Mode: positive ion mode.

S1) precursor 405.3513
95.085 13 C7H11+
109.101 28 C8H13+
121.102 13 C9H13+
123.117 12 C9H15+
133.101 8 C10H13+
135.117 9 C10H15+
145.101 8 C11H13+
147.118 9
149.133 7 C11H17+
159.116 8 C12H15+
163.147 6 C12H19+
173.132 13 C13H17+
177.164 7 C13H21+
187.148 14 C14H19+
191.180 11 C14H23+
201.164 33 C15H21+
203.180 8 C15H23+
213.164 12 C16H21+
217.196 11
248.116 7
281.227 11
405.351 100 precursor
Call: Likely formula C30H48O2 ([M+H-2H2O]+, ion C30H45+). (p = 0.83). Retention 426 s.

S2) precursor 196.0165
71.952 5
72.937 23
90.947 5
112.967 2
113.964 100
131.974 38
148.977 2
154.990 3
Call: Reads as inorganic or metal-containing ion. (p = 0.80). Retention 441 s.

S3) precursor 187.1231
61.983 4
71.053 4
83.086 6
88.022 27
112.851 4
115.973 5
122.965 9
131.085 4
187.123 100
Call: Ion formula probably C12H15N2+. This scan alone may not settle the call. Retention 438 s.

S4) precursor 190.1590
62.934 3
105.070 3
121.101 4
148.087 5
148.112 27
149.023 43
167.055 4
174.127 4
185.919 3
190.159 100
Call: Ion formula C13H20N+; adduct and structure open. Retention 429 s.

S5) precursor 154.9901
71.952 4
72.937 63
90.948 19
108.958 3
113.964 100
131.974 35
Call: Reads as inorganic or metal-containing ion. (p = 0.80). Retention 434 s.

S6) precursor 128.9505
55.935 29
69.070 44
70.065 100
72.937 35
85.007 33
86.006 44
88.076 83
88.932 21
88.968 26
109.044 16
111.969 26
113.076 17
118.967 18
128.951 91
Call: Likely iron adduct ion: FeC2H3NO2+. This scan alone may not settle the call. (p = 0.95). Retention 438 s.

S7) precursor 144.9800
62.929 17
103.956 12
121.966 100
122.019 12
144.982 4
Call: Reads as inorganic or metal-containing ion. (p = 0.80). Retention 437 s.

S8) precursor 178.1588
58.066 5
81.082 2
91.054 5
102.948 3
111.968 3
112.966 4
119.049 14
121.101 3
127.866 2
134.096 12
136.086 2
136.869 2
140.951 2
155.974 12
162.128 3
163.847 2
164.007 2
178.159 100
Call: Ion formula probably C12H20N+. Retention 441 s.

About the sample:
Source: Rattus
Mass spectrometer: Q Exactive
Preparation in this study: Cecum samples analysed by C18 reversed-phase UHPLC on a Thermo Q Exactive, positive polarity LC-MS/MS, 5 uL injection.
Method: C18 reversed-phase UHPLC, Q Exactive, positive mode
Material: cecum
Project: SEED - Rat Cecum
